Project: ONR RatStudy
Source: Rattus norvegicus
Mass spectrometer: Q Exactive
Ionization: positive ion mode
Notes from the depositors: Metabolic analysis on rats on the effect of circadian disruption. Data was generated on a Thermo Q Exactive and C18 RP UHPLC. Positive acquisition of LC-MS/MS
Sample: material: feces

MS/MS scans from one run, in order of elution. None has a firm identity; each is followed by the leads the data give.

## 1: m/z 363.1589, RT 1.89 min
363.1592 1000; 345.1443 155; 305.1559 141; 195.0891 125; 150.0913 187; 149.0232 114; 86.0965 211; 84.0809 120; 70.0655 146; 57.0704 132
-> Fragments with one fitting formula: 86.0965 C5H12N+, 84.0809 C5H10N+, 70.0655 C4H8N+, 57.0704 C4H9+.

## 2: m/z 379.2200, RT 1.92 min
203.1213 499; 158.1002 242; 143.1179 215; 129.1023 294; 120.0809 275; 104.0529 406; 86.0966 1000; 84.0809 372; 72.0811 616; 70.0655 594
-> Fragments with one fitting formula: 120.0809 C8H10N+, 86.0966 C5H12N+, 84.0809 C5H10N+, 72.0811 C4H10N+, 70.0655 C4H8N+.

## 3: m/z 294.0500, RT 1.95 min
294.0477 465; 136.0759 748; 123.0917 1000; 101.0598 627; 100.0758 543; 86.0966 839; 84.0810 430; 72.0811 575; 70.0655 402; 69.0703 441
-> Fragments with one fitting formula: 86.0966 C5H12N+, 84.0810 C5H10N+, 72.0811 C4H10N+, 70.0655 C4H8N+, 69.0703 C5H9+.

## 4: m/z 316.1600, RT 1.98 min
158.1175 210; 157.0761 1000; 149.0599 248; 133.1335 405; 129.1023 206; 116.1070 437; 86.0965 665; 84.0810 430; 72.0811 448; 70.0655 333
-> Fragments with one fitting formula: 157.0761 C10H9N2+, 133.1335 C6H17N2O+, 86.0965 C5H12N+, 84.0810 C5H10N+, 72.0811 C4H10N+, 70.0655 C4H8N+.

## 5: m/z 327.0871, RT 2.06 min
327.0865 146 (C11H15N6O4S+ (precursor)); 208.0289 1000 (C7H6N5OS+); 182.0496 701 (C6H8N5S+); 169.1338 148; 168.0660 138 (C8H10NO3+); 116.0706 877 (C5H10NO2+); 86.0966 230 (C5H12N+); 84.0810 150 (C5H10N+); 72.0811 241 (C4H10N+); 70.0655 395 (C4H8N+)
-> Tentatively CSc1nc(NC(=O)NC(C(=O)O)C(C)O)c2[nH]cnc2n1 (C11H14N6O4S, [M+H]+).
Candidates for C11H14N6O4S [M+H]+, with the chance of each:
- CSc1nc(NC(=O)NC(C(=O)O)C(C)O)c2[nH]cnc2n1 50%
- something else 50%

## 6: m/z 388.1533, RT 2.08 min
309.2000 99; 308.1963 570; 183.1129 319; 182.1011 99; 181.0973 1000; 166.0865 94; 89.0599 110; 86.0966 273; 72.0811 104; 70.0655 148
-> Neutral losses: SO3 to 308.1963. Fragments with one fitting formula: 89.0599 C4H9O2+, 86.0966 C5H12N+, 72.0811 C4H10N+, 70.0655 C4H8N+. Ranked ion formulas (unconfirmed): C16H26N3O6S+ (93% of fragment height).

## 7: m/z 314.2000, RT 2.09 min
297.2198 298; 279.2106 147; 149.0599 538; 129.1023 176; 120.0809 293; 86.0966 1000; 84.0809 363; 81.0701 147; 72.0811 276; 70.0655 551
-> Fragments with one fitting formula: 120.0809 C8H10N+, 86.0966 C5H12N+, 84.0809 C5H10N+, 81.0701 C6H9+, 72.0811 C4H10N+, 70.0655 C4H8N+.

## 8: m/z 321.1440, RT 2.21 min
182.0814 685 (C9H12NO3+); 180.1021 102 (C10H14NO2+); 168.0660 135 (C8H10NO3+); 164.0707 825 (C9H10NO2+); 150.0551 613 (C8H8NO2+); 136.0758 1000 (C8H10NO+); 122.0601 426 (C7H8NO+); 116.0709 90 (C5H10NO2+); 86.0966 171 (C5H12N+); 70.0656 142 (C4H8N+)
-> Tentative composition C16H21N2O5+. This spectrum alone may not be enough to confirm it.

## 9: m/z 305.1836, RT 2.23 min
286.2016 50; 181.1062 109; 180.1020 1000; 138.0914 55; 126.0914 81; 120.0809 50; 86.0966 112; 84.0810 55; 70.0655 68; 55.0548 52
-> Fragments with one fitting formula: 86.0966 C5H12N+, 84.0810 C5H10N+, 70.0655 C4H8N+, 55.0548 C4H7+.

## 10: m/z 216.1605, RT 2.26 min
216.1596 1000 (C11H22NO3+ (precursor)); 199.0968 180; 180.1385 560 (C11H18NO+); 173.0811 544; 155.0704 556; 153.0913 306 (C9H13O2+); 135.0804 225 (C9H11O+); 126.0914 391 (C7H12NO+); 111.0442 333 (C6H7O2+); 83.0858 228 (C6H11+)
-> Tentative composition C11H22NO3+.

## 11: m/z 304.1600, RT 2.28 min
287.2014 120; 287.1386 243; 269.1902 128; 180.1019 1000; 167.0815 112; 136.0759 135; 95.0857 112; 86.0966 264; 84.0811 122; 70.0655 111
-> Fragments with one fitting formula: 95.0857 C7H11+, 86.0966 C5H12N+, 84.0811 C5H10N+, 70.0655 C4H8N+.

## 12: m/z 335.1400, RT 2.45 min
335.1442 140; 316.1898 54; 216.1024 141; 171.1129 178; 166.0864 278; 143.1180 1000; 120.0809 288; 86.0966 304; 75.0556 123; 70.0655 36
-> Fragments with one fitting formula: 120.0809 C8H10N+, 86.0966 C5H12N+, 75.0556 C2H7N2O+. Ranked ion formulas (unconfirmed): C20H19N2O3+ (93% of fragment height).

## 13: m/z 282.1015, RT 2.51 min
282.1018 1000 (C11H16N5O2S+ (precursor)); 265.0936 89; 264.0914 617 (C11H14N5OS+); 194.0494 76 (C7H8N5S+); 182.0497 134 (C6H8N5S+); 135.0805 41; 101.0599 41 (C5H9O2+); 84.0810 24; 74.0241 31 (C2H4NO2+); 55.0548 22
-> Tentative composition C11H16N5O2S+.

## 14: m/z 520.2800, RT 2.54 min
520.2826 635 (C22H42N5O7S+ (precursor)); 299.0605 258; 220.1331 205 (C13H18NO2+); 206.1180 1000 (C12H16NO2+); 129.1023 207 (C6H13N2O+); 120.0808 274 (C8H10N+); 86.0966 944 (C5H12N+); 84.0811 295 (C5H10N+); 72.0812 310 (C4H10N+); 70.0655 440 (C4H8N+)
-> Ion C22H42N5O7S+, likely [M+H]+ of C22H41N5O7S; structure open. Likely class: Polypeptides. This scan alone may not settle the call.

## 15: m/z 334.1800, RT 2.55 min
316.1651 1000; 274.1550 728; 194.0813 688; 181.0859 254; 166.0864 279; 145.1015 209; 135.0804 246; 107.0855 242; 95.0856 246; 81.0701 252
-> Fragments with one fitting formula: 145.1015 C11H13+, 107.0855 C8H11+, 95.0856 C7H11+, 81.0701 C6H9+.

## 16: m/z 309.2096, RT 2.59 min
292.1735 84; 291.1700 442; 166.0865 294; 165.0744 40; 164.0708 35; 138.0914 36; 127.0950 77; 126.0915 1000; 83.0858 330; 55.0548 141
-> Fragments with one fitting formula: 83.0858 C6H11+, 55.0548 C4H7+.

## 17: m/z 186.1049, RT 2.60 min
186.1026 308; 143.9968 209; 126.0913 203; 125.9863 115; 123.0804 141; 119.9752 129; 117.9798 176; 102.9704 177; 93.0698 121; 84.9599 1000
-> Fragments with one fitting formula: 93.0698 C7H9+.

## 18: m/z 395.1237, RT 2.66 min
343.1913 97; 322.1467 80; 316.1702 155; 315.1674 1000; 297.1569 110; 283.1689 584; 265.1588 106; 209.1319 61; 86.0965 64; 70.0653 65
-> Neutral losses: SO3 to 315.1674. Fragments with one fitting formula: 86.0965 C5H12N+, 70.0653 C4H8N+.

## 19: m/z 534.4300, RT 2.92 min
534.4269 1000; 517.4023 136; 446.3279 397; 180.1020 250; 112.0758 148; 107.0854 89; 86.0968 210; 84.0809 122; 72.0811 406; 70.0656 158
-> Neutral losses: NH3 to 517.4023. Fragments with one fitting formula: 107.0854 C8H11+, 86.0968 C5H12N+, 84.0809 C5H10N+, 72.0811 C4H10N+, 70.0656 C4H8N+. Ranked ion formulas (unconfirmed): C31H56N3O4+ (86% of fragment height).

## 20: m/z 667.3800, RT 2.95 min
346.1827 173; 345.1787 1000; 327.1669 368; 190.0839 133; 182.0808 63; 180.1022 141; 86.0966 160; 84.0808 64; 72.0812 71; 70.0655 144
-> Fragments with one fitting formula: 86.0966 C5H12N+, 84.0808 C5H10N+, 72.0812 C4H10N+, 70.0655 C4H8N+.

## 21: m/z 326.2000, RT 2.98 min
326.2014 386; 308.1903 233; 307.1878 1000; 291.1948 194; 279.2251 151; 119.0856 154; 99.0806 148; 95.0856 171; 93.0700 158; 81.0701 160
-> Fragments with one fitting formula: 119.0856 C9H11+, 95.0856 C7H11+, 93.0700 C7H9+, 81.0701 C6H9+.

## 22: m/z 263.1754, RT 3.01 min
263.1754 216 (C15H23N2O2+ (precursor)); 227.1278 237; 221.1651 231 (C13H21N2O+); 191.1067 154 (C12H15O2+); 181.1225 119 (C11H17O2+); 163.1118 88 (C11H15O+); 138.0914 915 (C8H12NO+); 126.0914 269 (C7H12NO+); 96.0808 1000 (C6H10N+); 83.0857 150 (C6H11+)
-> Tentative composition C15H23N2O2+. May be an in-source fragment.

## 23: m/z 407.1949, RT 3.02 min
407.1959 1000 (C22H28N2NaO4+ (precursor)); 273.2210 347; 255.2106 279 (C19H27+); 161.1325 80 (C12H17+); 159.1169 90 (C12H15+); 147.1168 154 (C11H15+); 145.1011 74 (C11H13+); 135.1170 85 (C10H15+); 121.1011 107 (C9H13+); 81.0701 88 (C6H9+)
-> Ion C22H28N2NaO4+, likely [M+Na]+ of C22H28N2O4; structure open. Another ion of the same compound would help confirm this.

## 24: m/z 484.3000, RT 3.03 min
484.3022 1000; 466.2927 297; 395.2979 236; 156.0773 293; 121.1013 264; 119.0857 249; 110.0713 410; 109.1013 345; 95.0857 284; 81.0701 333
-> Fragments with one fitting formula: 121.1013 C9H13+, 119.0857 C9H11+, 109.1013 C8H13+, 95.0857 C7H11+, 81.0701 C6H9+. Ranked ion formulas (unconfirmed): C24H42N3O7+ (91% of fragment height).

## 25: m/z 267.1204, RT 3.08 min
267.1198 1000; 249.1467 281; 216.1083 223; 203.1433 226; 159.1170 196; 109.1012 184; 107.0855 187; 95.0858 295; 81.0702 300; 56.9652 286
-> Fragments with one fitting formula: 109.1012 C8H13+, 107.0855 C8H11+, 95.0858 C7H11+, 81.0702 C6H9+.

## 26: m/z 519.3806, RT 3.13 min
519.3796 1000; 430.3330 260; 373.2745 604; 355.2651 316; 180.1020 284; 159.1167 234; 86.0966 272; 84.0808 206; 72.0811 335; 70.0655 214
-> Fragments with one fitting formula: 159.1167 C12H15+, 86.0966 C5H12N+, 84.0808 C5H10N+, 72.0811 C4H10N+, 70.0655 C4H8N+.

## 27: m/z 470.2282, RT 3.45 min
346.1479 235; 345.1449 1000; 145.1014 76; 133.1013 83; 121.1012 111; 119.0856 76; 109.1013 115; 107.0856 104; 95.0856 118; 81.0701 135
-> Fragments with one fitting formula: 145.1014 C11H13+, 133.1013 C10H13+, 121.1012 C9H13+, 119.0856 C9H11+, 109.1013 C8H13+, 107.0856 C8H11+, 95.0856 C7H11+, 81.0701 C6H9+. Ranked ion formulas (unconfirmed): C25H32N3O6+ (93% of fragment height).

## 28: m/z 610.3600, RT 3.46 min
610.3608 529 (C33H48N5O6+ (precursor)); 468.2497 96 (C26H34N3O5+); 344.1726 90 (C17H22N5O3+); 303.1697 1000 (C17H23N2O3+); 301.1539 153 (C17H21N2O3+); 180.1019 760 (C10H14NO2+); 168.1021 989 (C9H14NO2+); 150.0915 206 (C9H12NO+); 126.0913 120 (C7H12NO+); 108.0808 348 (C7H10N+)
-> Tentatively Urobilinogen, CCC1=C(C)C(Cc2[nH]c(Cc3[nH]c(CC4NC(=O)C(C)=C4CC)c(C)c3CCC(=O)O)c(CCC(=O)O)c2C)NC1=O (C33H44N4O6, [M+NH4]+). Likely class: Tetrapyrroles and derivatives.
Candidates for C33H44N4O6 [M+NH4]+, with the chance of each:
- Urobilinogen, CCC1=C(C)C(Cc2[nH]c(Cc3[nH]c(CC4NC(=O)C(C)=C4CC)c(C)c3CCC(=O)O)c(CCC(=O)O)c2C)NC1=O 67%
- something else 33%

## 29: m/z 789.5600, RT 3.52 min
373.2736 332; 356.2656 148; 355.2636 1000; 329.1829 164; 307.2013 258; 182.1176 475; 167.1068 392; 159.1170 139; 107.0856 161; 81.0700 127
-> Fragments with one fitting formula: 159.1170 C12H15+, 107.0856 C8H11+, 81.0700 C6H9+.

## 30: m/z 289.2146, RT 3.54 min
289.2159 923 (C19H29O2+ (precursor)); 271.2053 309 (C19H27O+); 247.1805 1000; 243.2113 274 (C18H27+); 147.1170 266 (C11H15+); 122.0965 838; 109.1012 213 (C8H13+); 107.0858 217 (C8H11+); 97.0649 303 (C6H9O+); 95.0856 305 (C7H11+)
-> Tentative composition C19H29O2+. This scan alone may not settle the call.

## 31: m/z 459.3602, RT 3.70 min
459.3580 1000 (C28H47N2O3+ (precursor)); 442.3441 331; 441.3486 750 (C28H45N2O2+); 425.3245 117; 424.3223 359 (C28H42NO2+); 329.2473 95 (C22H33O2+); 202.0840 100; 123.0917 171 (C7H11N2+); 122.0964 88 (C8H12N+); 108.0809 176 (C7H10N+)
-> Ion C28H47N2O3+, likely [M+H]+ of C28H46N2O3; structure open.

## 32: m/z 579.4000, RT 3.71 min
561.3925 206 (C32H53N2O6+); 543.3801 171 (C32H51N2O5+); 525.3695 103 (C32H49N2O4+); 302.1444 144; 301.1406 1000 (C13H21N2O6+); 180.1019 125 (C10H14NO2+); 169.0973 380 (C8H13N2O2+); 151.0868 193 (C8H11N2O+); 125.0711 186 (C6H9N2O+); 110.0601 201 (C6H8NO+)
-> Tentative composition C32H55N2O7+.

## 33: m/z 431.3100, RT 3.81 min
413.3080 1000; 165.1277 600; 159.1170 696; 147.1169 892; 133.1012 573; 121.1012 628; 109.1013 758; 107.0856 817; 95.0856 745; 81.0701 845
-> Fragments with one fitting formula: 159.1170 C12H15+, 147.1169 C11H15+, 133.1012 C10H13+, 121.1012 C9H13+, 109.1013 C8H13+, 107.0856 C8H11+, 95.0856 C7H11+, 81.0701 C6H9+.

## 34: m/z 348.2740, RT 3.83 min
277.2169 281 (C18H29O2+); 257.1899 359; 255.2111 303; 195.1378 284; 173.1175 1000 (C9H17O3+); 155.1067 431 (C9H15O2+); 109.1012 467 (C8H13+); 107.0855 283 (C8H11+); 85.0649 267 (C5H9O+); 81.0701 370 (C6H9+)
-> A weak lead: FA 18:1;O3, C18H34O5, [M+NH4]+.
